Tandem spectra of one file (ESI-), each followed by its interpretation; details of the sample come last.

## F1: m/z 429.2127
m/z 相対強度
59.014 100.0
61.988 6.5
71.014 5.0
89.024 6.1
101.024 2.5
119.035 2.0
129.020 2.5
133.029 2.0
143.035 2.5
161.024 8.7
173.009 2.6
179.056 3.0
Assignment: Fragments: 161.024 C9H5O3-, 89.024 C3H5O3-, 59.014 C2H3O2-. Ion C21H33O9-, likely [M-H]- of C21H34O9; structure open. Estimated probability 0.72. Energy setting: 27.5.

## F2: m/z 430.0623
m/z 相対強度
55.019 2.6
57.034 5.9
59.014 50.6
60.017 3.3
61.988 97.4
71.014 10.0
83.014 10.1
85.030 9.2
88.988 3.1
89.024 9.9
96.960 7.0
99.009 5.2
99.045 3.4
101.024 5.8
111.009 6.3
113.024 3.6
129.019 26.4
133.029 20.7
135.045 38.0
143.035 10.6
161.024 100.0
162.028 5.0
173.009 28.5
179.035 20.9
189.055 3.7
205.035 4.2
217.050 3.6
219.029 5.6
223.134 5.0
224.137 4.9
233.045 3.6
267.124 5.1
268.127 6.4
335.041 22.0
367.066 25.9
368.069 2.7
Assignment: Low-mass fragments fit 83.014 C4H3O2-, 71.014 C3H3O2-, 59.014 C2H3O2-. Energy setting: 27.5.

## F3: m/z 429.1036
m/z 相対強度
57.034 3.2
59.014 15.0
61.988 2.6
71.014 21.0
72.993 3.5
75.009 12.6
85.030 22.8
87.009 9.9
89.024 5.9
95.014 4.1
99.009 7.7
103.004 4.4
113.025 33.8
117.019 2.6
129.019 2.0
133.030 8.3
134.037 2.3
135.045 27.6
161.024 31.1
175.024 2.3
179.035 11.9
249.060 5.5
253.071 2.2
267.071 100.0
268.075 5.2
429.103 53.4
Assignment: Assigned ions: 161.024 C9H5O3-, 113.025 C5H5O3-. The ion is C18H21O12-. Class: Organooxygen compounds. Estimated probability 1.00. Energy setting: 27.5.

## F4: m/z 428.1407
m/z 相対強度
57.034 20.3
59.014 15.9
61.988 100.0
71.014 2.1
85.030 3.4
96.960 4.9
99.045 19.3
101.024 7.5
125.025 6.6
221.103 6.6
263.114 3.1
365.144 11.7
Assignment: Low-mass fragments fit 99.045 C5H7O2-, 59.014 C2H3O2-, 57.034 C3H5O-. Energy setting: 27.5.

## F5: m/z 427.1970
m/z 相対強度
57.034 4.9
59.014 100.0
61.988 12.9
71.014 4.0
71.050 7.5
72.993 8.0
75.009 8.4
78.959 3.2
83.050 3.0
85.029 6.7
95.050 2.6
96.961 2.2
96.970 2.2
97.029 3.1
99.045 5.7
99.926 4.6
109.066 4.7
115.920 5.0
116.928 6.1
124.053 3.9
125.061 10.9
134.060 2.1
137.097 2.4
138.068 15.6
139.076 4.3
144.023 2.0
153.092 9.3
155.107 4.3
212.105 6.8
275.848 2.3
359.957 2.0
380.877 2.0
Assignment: Fragments: 153.092 C9H13O2-, 125.061 C7H9O2-, 75.009 C2H3O3-, 72.993 C2HO3-, 71.050 C4H7O-, 59.014 C2H3O2-. Ion formula probably C21H31O9-. Estimated probability 0.83. Energy setting: 27.5.

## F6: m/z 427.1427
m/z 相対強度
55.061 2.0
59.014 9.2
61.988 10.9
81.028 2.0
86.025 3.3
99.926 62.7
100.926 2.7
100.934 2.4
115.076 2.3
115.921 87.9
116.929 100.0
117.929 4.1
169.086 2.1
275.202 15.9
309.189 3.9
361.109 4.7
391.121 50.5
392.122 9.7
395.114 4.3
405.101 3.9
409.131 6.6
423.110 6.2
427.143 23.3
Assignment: Mass differences fit 2 H2O to 391.121. Low-mass fragments fit 59.014 C2H3O2-. Energy setting: 27.5.

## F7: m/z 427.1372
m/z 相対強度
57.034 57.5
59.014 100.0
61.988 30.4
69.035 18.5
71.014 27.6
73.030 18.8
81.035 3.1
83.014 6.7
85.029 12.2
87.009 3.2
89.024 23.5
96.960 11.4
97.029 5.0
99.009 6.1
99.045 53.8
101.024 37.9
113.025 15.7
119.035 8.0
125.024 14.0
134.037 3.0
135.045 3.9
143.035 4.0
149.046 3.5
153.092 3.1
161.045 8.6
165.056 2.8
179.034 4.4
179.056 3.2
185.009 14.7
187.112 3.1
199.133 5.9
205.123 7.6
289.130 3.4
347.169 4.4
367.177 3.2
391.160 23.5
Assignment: Low-mass fragments fit 99.045 C5H7O2-, 59.014 C2H3O2-, 57.034 C3H5O-. Energy setting: 27.5.

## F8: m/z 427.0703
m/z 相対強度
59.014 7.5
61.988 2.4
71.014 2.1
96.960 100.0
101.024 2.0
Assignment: Ranked ion formulas (unconfirmed): C18H19O10S- (89% of fragment height). If right, neutral C18H20O10S, [M-H]-. Assuming C18H19O10S-: fragments: 96.960 HO4S-, 59.014 C2H3O2-. Energy setting: 27.5.

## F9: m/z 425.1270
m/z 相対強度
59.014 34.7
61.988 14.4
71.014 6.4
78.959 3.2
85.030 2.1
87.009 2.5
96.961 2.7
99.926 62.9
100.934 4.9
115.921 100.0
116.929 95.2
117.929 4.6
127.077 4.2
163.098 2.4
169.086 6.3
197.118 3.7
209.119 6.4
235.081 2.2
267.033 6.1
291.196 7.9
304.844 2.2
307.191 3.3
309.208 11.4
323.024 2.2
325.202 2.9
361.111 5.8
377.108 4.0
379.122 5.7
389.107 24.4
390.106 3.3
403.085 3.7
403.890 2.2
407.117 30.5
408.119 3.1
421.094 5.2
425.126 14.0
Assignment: Mass differences fit H2O to 407.117, 2 H2O to 389.107. Low-mass fragments fit 71.014 C3H3O2-, 59.014 C2H3O2-. Energy setting: 27.5.

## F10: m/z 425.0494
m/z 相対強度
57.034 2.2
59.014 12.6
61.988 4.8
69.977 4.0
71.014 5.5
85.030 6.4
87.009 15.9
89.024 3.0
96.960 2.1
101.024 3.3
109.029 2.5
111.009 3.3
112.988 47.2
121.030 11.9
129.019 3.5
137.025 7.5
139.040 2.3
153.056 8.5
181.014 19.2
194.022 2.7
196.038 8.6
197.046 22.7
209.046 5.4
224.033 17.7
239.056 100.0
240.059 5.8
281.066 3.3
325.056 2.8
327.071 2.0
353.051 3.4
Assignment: Low-mass fragments fit 153.056 C8H9O3-, 87.009 C3H3O3-, 59.014 C2H3O2-. Energy setting: 27.5.

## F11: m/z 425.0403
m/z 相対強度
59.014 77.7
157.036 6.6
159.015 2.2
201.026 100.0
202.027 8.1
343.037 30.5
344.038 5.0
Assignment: Low-mass fragments fit 59.014 C2H3O2-. Ranked ion formulas (unconfirmed): C14H19O11P2- (100% of fragment height). Energy setting: 27.5.

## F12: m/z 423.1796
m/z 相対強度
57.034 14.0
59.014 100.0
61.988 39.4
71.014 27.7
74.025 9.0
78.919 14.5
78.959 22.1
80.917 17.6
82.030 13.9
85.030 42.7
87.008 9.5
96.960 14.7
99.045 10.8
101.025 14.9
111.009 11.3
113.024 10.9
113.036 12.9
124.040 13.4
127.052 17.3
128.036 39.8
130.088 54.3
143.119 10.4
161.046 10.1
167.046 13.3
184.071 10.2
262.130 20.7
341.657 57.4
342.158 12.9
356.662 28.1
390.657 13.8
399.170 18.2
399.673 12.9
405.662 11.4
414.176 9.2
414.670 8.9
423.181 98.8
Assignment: Low-mass fragments fit 130.088 C6H12NO2-, 85.030 C4H5O2-, 59.014 C2H3O2-. Energy setting: 27.5.

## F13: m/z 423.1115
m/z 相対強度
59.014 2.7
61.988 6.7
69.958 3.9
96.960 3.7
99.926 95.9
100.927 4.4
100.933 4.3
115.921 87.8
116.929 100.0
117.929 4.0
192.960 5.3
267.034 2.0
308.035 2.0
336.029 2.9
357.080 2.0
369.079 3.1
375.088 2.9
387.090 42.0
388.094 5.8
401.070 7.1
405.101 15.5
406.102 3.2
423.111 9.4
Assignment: Mass differences fit H2O to 405.101, 2 H2O to 387.090. Energy setting: 27.5.

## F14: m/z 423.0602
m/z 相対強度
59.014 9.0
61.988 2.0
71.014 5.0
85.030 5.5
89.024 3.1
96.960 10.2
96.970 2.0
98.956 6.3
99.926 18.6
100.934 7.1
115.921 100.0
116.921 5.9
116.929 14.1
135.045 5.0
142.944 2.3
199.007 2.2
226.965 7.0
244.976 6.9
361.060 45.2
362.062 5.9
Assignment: Low-mass fragments fit 85.030 C4H5O2-, 59.014 C2H3O2-. Energy setting: 27.5.

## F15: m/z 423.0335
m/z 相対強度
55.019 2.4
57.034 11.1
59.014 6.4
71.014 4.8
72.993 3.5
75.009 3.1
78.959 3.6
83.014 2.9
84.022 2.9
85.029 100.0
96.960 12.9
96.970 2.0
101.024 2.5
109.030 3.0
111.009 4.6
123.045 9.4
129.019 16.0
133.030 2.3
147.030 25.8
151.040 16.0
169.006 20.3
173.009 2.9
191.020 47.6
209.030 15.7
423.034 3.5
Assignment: Low-mass fragments fit 151.040 C8H7O3-, 129.019 C5H5O4-, 85.029 C4H5O2-. Energy setting: 27.5.

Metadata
Study organism: Begonia cucullata
Acquired on: Q Exactive
Project: Reference metabolome of Begonia cucullata, several tissues, redundant spectra removed
